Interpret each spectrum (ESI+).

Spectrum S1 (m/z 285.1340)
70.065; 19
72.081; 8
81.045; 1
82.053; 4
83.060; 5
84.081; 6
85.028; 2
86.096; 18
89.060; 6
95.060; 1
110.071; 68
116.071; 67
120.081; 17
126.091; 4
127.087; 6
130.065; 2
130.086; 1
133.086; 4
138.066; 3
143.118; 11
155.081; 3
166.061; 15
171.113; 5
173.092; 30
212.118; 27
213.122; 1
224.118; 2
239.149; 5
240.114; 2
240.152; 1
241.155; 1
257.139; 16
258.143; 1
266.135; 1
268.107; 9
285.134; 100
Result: Tentatively CYCLO(-HIS-PHE), O=C1NC(Cc2cnc[nH]2)C(=O)NC1Cc1ccccc1 or a related isomer (C15H16N4O2, [M+H]+). Class: Carboxylic acids and derivatives. Eluted at 35 s.
Peaks:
- 70.065 C4H8N+
- 72.081 C4H10N+
- 83.060 C4H7N2+
- 84.081 C5H10N+
- 86.096 C5H12N+
- 110.071 C5H8N3+
- 116.071 C5H10NO2+
- 120.081 C8H10N+
- 126.091 C7H12NO+
- 127.087 C6H11N2O+
- 166.061 C7H8N3O2+
- 212.118 C13H14N3+ (loss of C2H3NO2)
- 257.139 C14H17N4O+ (loss of CO)
- 268.107 C15H14N3O2+ (loss of NH3)
- 285.134 C15H17N4O2+ (precursor)
Candidates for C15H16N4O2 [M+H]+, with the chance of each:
- CYCLO(-HIS-PHE), O=C1NC(Cc2cnc[nH]2)C(=O)NC1Cc1ccccc1 (60%)
- something else (40%)

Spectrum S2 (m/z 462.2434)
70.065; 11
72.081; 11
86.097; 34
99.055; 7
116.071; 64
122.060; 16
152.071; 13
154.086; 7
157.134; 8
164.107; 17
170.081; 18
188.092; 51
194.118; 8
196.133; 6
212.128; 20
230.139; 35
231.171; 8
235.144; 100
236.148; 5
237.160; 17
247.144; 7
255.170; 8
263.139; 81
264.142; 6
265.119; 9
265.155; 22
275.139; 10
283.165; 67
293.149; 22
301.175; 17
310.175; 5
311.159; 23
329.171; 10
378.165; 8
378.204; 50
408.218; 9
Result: Ion C20H36N3O9+, likely [M+H]+ of C20H35N3O9; structure open. Eluted at 35 s.
Peaks:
- 70.065 C4H8N+
- 72.081 C4H10N+
- 86.097 C5H12N+
- 99.055 C4H7N2O+
- 116.071 C5H10NO2+
- 122.060 C7H8NO+
- 152.071 C8H10NO2+
- 154.086 C8H12NO2+
- 157.134 C8H17N2O+
- 164.107 C10H14NO+
- 170.081 C8H12NO3+
- 188.092 C8H14NO4+
- 194.118 C11H16NO2+
- 196.133 C11H18NO2+
- 212.128 C11H18NO3+
- 230.139 C11H20NO4+
- 231.171 C11H23N2O3+
- 235.144 C13H19N2O2+
- 237.160 C13H21N2O2+
- 247.144 C14H19N2O2+
- 255.170 C13H23N2O3+
- 265.155 C14H21N2O3+
- 283.165 C14H23N2O4+
- 301.175 C14H25N2O5+
- 310.175 C15H24N3O4+
- 311.159 C15H23N2O5+
- 329.171 C15H25N2O6+
- 378.165 C18H24N3O6+ (loss of C2H12O3)
- 378.204 C19H28N3O5+ (loss of CH8O4)
Candidates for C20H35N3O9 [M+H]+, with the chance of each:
- CC(C)CC(NC(=O)C(C)NCC(=O)C(O)C(O)C(O)CO)C(=O)N1CCCC1C(=O)O (in silico) (7%)
- CCC(C)C(NC(=O)C(C)NCC(=O)C(O)C(O)C(O)CO)C(=O)N1CCCC1C(=O)O (in silico) (5%)
- something else (88%)

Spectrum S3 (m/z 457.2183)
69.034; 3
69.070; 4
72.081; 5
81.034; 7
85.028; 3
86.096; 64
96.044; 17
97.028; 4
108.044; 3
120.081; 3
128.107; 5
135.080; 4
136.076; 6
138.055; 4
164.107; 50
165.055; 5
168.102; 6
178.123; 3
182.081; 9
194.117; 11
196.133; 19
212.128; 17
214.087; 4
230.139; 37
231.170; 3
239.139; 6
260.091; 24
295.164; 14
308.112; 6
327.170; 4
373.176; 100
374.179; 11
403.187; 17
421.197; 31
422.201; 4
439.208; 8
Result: Ion C21H33N2O9+, likely [M+H]+ of C21H32N2O9; structure open. Class: Carboxylic acids and derivatives. Eluted at 35 s.
Peaks:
- 69.070 C5H9+
- 72.081 C4H10N+
- 81.034 C5H5O+
- 86.096 C5H12N+
- 96.044 C5H6NO+
- 97.028 C5H5O2+
- 128.107 C7H14NO+
- 136.076 C8H10NO+
- 138.055 C7H8NO2+
- 164.107 C10H14NO+
- 165.055 C9H9O3+
- 168.102 C9H14NO2+
- 182.081 C9H12NO3+
- 194.117 C11H16NO2+
- 196.133 C11H18NO2+
- 212.128 C11H18NO3+
- 230.139 C11H20NO4+
- 239.139 C12H19N2O3+
- 295.164 C15H23N2O4+
- 308.112 C15H18NO6+
- 327.170 C19H23N2O3+
- 373.176 C20H25N2O5+ (loss of CH8O4)
- 403.187 C21H27N2O6+ (loss of 3 H2O)
- 421.197 C21H29N2O7+ (loss of 2 H2O)
- 439.208 C21H31N2O8+ (loss of H2O)

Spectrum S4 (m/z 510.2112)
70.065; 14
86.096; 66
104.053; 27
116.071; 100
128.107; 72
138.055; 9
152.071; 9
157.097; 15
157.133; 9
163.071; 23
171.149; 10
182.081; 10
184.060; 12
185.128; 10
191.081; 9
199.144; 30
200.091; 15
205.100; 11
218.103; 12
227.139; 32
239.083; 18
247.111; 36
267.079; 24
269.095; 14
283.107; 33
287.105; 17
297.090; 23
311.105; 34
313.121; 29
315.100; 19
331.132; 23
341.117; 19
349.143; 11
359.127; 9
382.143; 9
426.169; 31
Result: Ion C20H36N3O10S+, likely [M+H]+ of C20H35N3O10S; structure open. Eluted at 35 s.
Peaks:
- 70.065 C4H8N+
- 86.096 C5H12N+
- 104.053 C4H10NS+
- 116.071 C5H10NO2+
- 128.107 C7H14NO+
- 138.055 C7H8NO2+
- 152.071 C8H10NO2+
- 157.097 C7H13N2O2+
- 157.133 C8H17N2O+
- 163.071 C5H11N2O4+
- 171.149 C9H19N2O+
- 182.081 C9H12NO3+
- 184.060 C8H10NO4+
- 185.128 C9H17N2O2+
- 191.081 C10H11N2O2+
- 199.144 C10H19N2O2+
- 200.091 C9H14NO4+
- 218.103 C9H16NO5+
- 227.139 C11H19N2O3+
- 287.105 C12H19N2O4S+
- 313.121 C14H21N2O4S+
- 315.100 C13H19N2O5S+
- 331.132 C14H23N2O5S+
- 349.143 C14H25N2O6S+
- 359.127 C15H23N2O6S+
- 382.143 C17H24N3O5S+
- 426.169 C19H28N3O6S+ (loss of CH8O4)
Candidates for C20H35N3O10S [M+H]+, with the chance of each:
- CSCCC(NC(=O)C(NCC(=O)C(O)C(O)C(O)CO)C(C)O)C(=O)N1CCCC1C(=O)O (in silico) (15%)
- something else (85%)

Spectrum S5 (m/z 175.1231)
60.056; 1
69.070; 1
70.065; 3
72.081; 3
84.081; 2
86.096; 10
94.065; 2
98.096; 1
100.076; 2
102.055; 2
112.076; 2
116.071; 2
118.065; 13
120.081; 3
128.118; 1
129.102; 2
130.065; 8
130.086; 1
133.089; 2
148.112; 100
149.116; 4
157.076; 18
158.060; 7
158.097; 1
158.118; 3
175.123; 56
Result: Ion formula probably C11H15N2+. This scan alone may not settle the call. Eluted at 35 s.
Peaks:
- 86.096 C5H12N+ (loss of C6H3N)
- 118.065 C8H8N+ (loss of C3H7N)
- 130.065 C9H8N+ (loss of C2H7N)
- 148.112 C10H14N+ (loss of HCN)
- 175.123 C11H15N2+ (precursor)
Candidates, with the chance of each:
- tocainide, Cc1cccc(C)c1NC(=O)C(C)N as [M+H-H2O]+ (30%)
- 2-(dimethylamino)-3-phenylpropanenitrile, CN(C)C(C#N)Cc1ccccc1 as [M+H]+ (4%)
- something else (66%)

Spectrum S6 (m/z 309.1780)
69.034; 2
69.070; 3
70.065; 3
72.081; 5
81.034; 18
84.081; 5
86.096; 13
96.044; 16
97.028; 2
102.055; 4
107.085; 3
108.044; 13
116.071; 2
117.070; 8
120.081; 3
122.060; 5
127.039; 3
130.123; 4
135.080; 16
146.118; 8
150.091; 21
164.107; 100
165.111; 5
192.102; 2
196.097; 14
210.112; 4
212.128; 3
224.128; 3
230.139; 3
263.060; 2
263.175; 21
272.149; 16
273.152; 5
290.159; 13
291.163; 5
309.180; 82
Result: Ion C16H25N2O4+, likely [M+H]+ of C16H24N2O4; structure open. Eluted at 36 s.
Peaks:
- 72.081 C4H10N+
- 81.034 C5H5O+
- 84.081 C5H10N+
- 86.096 C5H12N+
- 96.044 C5H6NO+
- 102.055 C4H8NO2+
- 108.044 C6H6NO+
- 117.070 C9H9+
- 122.060 C7H8NO+
- 130.123 C7H16NO+
- 135.080 C9H11O+
- 146.118 C7H16NO2+
- 150.091 C9H12NO+
- 164.107 C10H14NO+
- 196.097 C10H14NO3+
- 210.112 C11H16NO3+ (loss of C5H9NO)
- 263.175 C15H23N2O2+ (loss of CH2O2)
- 309.180 C16H25N2O4+ (precursor)

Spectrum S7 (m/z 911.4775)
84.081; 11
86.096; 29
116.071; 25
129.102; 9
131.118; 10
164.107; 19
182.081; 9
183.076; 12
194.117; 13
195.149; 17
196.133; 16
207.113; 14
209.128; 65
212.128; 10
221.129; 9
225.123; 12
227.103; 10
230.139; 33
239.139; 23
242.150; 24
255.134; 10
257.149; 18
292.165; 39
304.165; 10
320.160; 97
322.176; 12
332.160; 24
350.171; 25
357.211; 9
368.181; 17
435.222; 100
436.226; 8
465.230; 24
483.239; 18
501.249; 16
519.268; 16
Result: Ion formula probably C40H67N10O14+. This ion alone may not settle the call. Eluted at 36 s.
Peaks:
- 84.081 C5H10N+
- 86.096 C5H12N+
- 116.071 C5H10NO2+
- 129.102 C6H13N2O+
- 131.118 C6H15N2O+
- 164.107 C10H14NO+
- 182.081 C9H12NO3+
- 183.076 C8H11N2O3+
- 194.117 C11H16NO2+
- 195.149 C11H19N2O+
- 196.133 C11H18NO2+
- 207.113 C11H15N2O2+
- 209.128 C11H17N2O2+
- 212.128 C11H18NO3+
- 221.129 C12H17N2O2+
- 225.123 C11H17N2O3+
- 230.139 C11H20NO4+
- 239.139 C12H19N2O3+
- 242.150 C11H20N3O3+
- 255.134 C12H19N2O4+
- 257.149 C12H21N2O4+
- 292.165 C15H22N3O3+
- 304.165 C16H22N3O3+

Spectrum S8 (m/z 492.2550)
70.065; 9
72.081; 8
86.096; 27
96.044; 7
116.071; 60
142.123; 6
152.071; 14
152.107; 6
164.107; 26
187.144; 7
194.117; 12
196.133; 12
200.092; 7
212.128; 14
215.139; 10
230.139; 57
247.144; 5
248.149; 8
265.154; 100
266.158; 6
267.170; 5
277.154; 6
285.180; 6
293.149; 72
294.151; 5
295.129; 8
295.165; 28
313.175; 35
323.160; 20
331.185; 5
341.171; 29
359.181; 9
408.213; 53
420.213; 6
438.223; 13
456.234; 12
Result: Ion C21H38N3O10+, likely [M+H]+ of C21H37N3O10; structure open. Class: Carboxylic acids and derivatives. Eluted at 36 s.
Peaks:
- 70.065 C4H8N+
- 72.081 C4H10N+
- 86.096 C5H12N+
- 96.044 C5H6NO+
- 116.071 C5H10NO2+
- 142.123 C8H16NO+
- 152.071 C8H10NO2+
- 152.107 C9H14NO+
- 164.107 C10H14NO+
- 187.144 C9H19N2O2+
- 194.117 C11H16NO2+
- 196.133 C11H18NO2+
- 200.092 C9H14NO4+
- 212.128 C11H18NO3+
- 215.139 C10H19N2O3+
- 230.139 C11H20NO4+
- 247.144 C14H19N2O2+
- 248.149 C11H22NO5+
- 265.154 C14H21N2O3+
- 267.170 C14H23N2O3+
- 285.180 C14H25N2O4+
- 295.165 C15H23N2O4+
- 313.175 C15H25N2O5+
- 331.185 C15H27N2O6+
- 341.171 C16H25N2O6+
- 359.181 C16H27N2O7+
- 408.213 C20H30N3O6+ (loss of CH8O4)
- 420.213 C21H30N3O6+ (loss of H8O4)
- 438.223 C21H32N3O7+ (loss of 3 H2O)
- 456.234 C21H34N3O8+ (loss of 2 H2O)
Candidates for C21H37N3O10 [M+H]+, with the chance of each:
- CC(C)CC(NCC(=O)C(O)C(O)C(O)CO)C(=O)NC(C(=O)N1CCCC1C(=O)O)C(C)O (in silico) (9%)
- CCC(C)C(NCC(=O)C(O)C(O)C(O)CO)C(=O)NC(C(=O)N1CCCC1C(=O)O)C(C)O (in silico) (5%)
- something else (86%)

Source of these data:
Species: Homo sapiens
Instrument: Q Exactive
Study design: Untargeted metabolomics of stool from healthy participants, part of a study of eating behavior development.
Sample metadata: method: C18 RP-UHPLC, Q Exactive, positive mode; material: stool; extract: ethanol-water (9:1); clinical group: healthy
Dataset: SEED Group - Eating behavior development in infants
Tags: Metabolomics
